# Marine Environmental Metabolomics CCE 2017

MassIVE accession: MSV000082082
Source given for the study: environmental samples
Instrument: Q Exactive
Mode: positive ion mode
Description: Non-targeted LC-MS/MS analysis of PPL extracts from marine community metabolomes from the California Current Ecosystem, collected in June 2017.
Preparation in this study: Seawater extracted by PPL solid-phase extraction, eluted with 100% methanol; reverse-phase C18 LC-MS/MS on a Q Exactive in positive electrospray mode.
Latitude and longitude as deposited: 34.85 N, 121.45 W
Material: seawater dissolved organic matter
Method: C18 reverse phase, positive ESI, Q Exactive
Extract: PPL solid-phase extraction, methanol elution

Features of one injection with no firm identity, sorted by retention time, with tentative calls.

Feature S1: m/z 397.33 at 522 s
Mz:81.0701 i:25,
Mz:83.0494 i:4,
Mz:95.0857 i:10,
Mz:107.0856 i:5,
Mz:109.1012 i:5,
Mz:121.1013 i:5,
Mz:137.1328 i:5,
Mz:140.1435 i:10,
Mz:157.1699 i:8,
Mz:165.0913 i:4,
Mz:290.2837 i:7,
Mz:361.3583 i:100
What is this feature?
Small ions: 157.1699 C9H21N2+, 140.1435 C9H18N+, 121.1013 C9H13+, 109.1012 C8H13+, 95.0857 C7H11+, 81.0701 C6H9+.

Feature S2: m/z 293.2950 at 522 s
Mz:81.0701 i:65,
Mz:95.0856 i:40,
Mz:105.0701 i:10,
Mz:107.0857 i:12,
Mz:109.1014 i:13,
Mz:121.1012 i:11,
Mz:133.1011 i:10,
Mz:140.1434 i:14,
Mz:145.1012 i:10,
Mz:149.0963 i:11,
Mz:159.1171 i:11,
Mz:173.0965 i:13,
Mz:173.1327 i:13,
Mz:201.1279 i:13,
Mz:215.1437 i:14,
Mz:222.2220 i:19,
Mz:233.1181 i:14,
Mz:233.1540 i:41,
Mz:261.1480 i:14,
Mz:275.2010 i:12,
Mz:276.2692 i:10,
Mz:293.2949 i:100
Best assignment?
Small ions: 140.1434 C9H18N+, 121.1012 C9H13+, 109.1014 C8H13+, 107.0857 C8H11+, 95.0856 C7H11+, 81.0701 C6H9+.

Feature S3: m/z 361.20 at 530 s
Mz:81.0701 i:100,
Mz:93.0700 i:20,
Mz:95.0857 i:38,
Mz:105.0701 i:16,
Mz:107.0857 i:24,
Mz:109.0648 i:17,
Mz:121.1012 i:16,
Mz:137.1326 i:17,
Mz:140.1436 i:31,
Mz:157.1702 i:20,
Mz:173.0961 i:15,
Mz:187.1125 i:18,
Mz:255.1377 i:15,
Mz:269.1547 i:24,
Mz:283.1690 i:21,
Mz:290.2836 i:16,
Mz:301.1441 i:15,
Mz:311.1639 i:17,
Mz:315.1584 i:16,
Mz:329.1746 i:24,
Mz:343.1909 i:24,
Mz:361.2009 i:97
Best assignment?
Small ions: 157.1702 C9H21N2+, 140.1436 C9H18N+, 137.1326 C10H17+, 121.1012 C9H13+, 109.0648 C7H9O+, 107.0857 C8H11+, 105.0701 C8H9+, 95.0857 C7H11+, 93.0700 C7H9+, 81.0701 C6H9+.

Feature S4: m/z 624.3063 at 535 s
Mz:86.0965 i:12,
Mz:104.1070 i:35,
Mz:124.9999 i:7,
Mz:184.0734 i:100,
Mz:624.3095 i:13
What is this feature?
Small ions: 104.1070 C5H14NO+, 86.0965 C5H12N+. Commonly read as 104.1070 (choline), though other structures fit.

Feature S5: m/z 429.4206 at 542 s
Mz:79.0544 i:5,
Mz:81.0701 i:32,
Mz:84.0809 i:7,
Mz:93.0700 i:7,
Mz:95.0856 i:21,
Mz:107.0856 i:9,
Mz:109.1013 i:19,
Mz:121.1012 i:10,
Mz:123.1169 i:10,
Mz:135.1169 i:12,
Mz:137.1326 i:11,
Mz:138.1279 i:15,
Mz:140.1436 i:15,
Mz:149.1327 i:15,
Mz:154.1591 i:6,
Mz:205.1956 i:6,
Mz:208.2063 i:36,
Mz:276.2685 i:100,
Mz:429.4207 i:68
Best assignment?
Small ions: 154.1591 C10H20N+, 149.1327 C11H17+, 140.1436 C9H18N+, 138.1279 C9H16N+, 137.1326 C10H17+, 135.1169 C10H15+, 123.1169 C9H15+, 121.1012 C9H13+, 109.1013 C8H13+, 107.0856 C8H11+, 95.0856 C7H11+, 93.0700 C7H9+, 84.0809 C5H10N+, 81.0701 C6H9+.

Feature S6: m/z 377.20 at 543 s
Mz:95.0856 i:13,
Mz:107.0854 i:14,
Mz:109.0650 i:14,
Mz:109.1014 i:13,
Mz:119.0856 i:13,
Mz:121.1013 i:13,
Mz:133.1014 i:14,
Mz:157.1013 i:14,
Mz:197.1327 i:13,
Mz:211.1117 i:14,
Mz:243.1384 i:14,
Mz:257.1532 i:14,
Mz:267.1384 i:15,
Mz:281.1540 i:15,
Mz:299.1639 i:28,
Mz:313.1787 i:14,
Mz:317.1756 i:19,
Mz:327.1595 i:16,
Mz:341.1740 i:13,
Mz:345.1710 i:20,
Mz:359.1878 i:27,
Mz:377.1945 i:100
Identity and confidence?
Probably not a sample metabolite as such: calcium adduct ion, CaC17H36NO3Cl+. Estimated probability 0.51.

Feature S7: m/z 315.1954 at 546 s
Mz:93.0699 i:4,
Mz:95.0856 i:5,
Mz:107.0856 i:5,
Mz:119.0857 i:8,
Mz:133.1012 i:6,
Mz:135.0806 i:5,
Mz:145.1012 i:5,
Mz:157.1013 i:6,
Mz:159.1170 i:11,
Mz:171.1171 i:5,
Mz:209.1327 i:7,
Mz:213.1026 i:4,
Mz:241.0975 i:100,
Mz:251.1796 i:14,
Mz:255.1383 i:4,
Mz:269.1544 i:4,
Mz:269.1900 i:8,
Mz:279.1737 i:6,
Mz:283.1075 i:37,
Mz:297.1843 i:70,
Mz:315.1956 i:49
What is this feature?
Small ions: 171.1171 C13H15+, 159.1170 C12H15+, 133.1012 C10H13+, 119.0857 C9H11+, 95.0856 C7H11+.

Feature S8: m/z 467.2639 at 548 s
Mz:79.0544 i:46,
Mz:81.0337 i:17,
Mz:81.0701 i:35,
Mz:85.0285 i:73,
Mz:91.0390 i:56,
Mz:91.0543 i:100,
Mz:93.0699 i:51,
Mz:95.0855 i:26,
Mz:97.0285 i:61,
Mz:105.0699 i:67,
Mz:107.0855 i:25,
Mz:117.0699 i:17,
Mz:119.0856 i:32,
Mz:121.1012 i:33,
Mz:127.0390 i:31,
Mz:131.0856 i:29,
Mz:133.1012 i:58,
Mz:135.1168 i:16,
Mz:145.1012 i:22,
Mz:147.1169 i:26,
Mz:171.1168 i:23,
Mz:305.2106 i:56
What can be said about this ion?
Small ions: 171.1168 C13H15+, 147.1169 C11H15+, 135.1168 C10H15+, 133.1012 C10H13+, 131.0856 C10H11+, 127.0390 C6H7O3+, 121.1012 C9H13+, 119.0856 C9H11+, 117.0699 C9H9+, 107.0855 C8H11+, 105.0699 C8H9+, 97.0285 C5H5O2+, 95.0855 C7H11+, 93.0699 C7H9+, 91.0543 C7H7+, 91.0390 C3H7O3+, 85.0285 C4H5O2+, 81.0701 C6H9+, 81.0337 C5H5O+, 79.0544 C6H7+. Commonly read as 91.0543 (benzyl or tropylium), though other structures fit.

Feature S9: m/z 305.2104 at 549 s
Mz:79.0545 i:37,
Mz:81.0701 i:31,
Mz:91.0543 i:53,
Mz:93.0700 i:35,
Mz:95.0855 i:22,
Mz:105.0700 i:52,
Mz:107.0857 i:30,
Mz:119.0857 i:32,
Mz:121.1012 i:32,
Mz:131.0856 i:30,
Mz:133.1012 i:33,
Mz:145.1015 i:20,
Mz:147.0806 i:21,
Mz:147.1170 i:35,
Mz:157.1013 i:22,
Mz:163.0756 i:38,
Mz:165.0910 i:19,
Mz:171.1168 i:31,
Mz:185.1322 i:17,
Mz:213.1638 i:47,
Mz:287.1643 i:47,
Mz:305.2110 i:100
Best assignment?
Small ions: 171.1168 C13H15+, 147.1170 C11H15+, 133.1012 C10H13+, 131.0856 C10H11+, 121.1012 C9H13+, 119.0857 C9H11+, 107.0857 C8H11+, 105.0700 C8H9+, 95.0855 C7H11+, 93.0700 C7H9+, 91.0543 C7H7+, 81.0701 C6H9+, 79.0545 C6H7+. Commonly read as 91.0543 (benzyl or tropylium), though other structures fit.

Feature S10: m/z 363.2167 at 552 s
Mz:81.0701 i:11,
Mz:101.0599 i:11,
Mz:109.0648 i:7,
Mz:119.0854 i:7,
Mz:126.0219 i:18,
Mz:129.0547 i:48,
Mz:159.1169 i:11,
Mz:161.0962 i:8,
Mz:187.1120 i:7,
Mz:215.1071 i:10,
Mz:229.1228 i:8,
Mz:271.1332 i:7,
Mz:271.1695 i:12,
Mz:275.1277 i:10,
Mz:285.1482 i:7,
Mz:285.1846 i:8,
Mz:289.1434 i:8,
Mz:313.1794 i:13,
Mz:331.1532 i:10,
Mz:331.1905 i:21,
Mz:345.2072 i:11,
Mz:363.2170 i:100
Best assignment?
Small ions: 159.1169 C12H15+, 129.0547 C6H9O3+, 119.0854 C9H11+, 109.0648 C7H9O+, 101.0599 C5H9O2+, 81.0701 C6H9+.

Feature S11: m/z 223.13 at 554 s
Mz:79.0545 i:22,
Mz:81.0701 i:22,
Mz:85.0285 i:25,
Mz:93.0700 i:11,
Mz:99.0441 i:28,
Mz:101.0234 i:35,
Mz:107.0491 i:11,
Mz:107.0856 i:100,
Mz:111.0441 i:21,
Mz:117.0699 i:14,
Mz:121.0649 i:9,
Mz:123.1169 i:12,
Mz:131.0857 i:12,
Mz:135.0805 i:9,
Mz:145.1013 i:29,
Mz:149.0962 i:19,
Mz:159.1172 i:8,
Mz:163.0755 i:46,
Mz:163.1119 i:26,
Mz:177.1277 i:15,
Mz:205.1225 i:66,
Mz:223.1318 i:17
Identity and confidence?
Small ions: 149.0962 C10H13O+, 123.1169 C9H15+, 101.0234 C4H5O3+, 99.0441 C5H7O2+, 85.0285 C4H5O2+, 81.0701 C6H9+.

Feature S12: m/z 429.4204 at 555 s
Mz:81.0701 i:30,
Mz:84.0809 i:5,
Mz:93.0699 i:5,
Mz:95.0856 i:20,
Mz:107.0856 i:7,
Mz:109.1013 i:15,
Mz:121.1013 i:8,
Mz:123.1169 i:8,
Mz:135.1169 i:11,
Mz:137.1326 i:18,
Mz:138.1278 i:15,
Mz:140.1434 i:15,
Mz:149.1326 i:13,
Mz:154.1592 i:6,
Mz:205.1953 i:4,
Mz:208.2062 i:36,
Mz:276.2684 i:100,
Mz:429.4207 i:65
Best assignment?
Small ions: 154.1592 C10H20N+, 149.1326 C11H17+, 140.1434 C9H18N+, 138.1278 C9H16N+, 137.1326 C10H17+, 135.1169 C10H15+, 123.1169 C9H15+, 121.1013 C9H13+, 109.1013 C8H13+, 107.0856 C8H11+, 95.0856 C7H11+, 81.0701 C6H9+.

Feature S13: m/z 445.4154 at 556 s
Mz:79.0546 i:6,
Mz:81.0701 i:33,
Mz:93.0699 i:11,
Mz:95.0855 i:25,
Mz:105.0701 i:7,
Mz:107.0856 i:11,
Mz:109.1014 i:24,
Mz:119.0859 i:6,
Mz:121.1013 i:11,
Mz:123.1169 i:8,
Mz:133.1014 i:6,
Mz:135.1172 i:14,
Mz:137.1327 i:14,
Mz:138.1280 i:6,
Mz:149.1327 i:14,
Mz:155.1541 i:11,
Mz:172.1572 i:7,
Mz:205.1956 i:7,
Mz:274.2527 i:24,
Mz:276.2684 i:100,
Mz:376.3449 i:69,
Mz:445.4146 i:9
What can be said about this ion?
Small ions: 155.1541 C9H19N2+, 149.1327 C11H17+, 138.1280 C9H16N+, 137.1327 C10H17+, 135.1172 C10H15+, 133.1014 C10H13+, 123.1169 C9H15+, 121.1013 C9H13+, 119.0859 C9H11+, 109.1014 C8H13+, 107.0856 C8H11+, 105.0701 C8H9+, 95.0855 C7H11+, 93.0699 C7H9+, 81.0701 C6H9+, 79.0546 C6H7+.

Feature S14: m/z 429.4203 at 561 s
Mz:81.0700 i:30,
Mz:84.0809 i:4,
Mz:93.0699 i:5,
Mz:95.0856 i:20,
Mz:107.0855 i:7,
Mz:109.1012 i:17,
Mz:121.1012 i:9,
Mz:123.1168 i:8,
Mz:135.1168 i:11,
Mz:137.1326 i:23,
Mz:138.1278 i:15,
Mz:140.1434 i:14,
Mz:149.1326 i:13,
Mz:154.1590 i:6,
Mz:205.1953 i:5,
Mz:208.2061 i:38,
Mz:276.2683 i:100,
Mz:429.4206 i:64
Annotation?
Small ions: 154.1590 C10H20N+, 149.1326 C11H17+, 140.1434 C9H18N+, 138.1278 C9H16N+, 137.1326 C10H17+, 135.1168 C10H15+, 123.1168 C9H15+, 121.1012 C9H13+, 109.1012 C8H13+, 107.0855 C8H11+, 95.0856 C7H11+, 93.0699 C7H9+, 81.0700 C6H9+.

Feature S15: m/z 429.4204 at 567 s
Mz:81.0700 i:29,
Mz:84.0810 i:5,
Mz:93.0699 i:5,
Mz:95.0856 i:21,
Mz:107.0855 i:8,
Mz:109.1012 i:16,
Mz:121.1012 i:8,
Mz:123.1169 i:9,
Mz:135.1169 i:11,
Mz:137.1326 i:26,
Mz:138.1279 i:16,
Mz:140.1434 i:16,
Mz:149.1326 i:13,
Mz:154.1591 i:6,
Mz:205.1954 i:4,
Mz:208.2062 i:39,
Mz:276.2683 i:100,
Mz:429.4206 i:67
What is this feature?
Small ions: 154.1591 C10H20N+, 149.1326 C11H17+, 140.1434 C9H18N+, 138.1279 C9H16N+, 137.1326 C10H17+, 135.1169 C10H15+, 123.1169 C9H15+, 121.1012 C9H13+, 109.1012 C8H13+, 107.0855 C8H11+, 95.0856 C7H11+, 84.0810 C5H10N+, 81.0700 C6H9+.
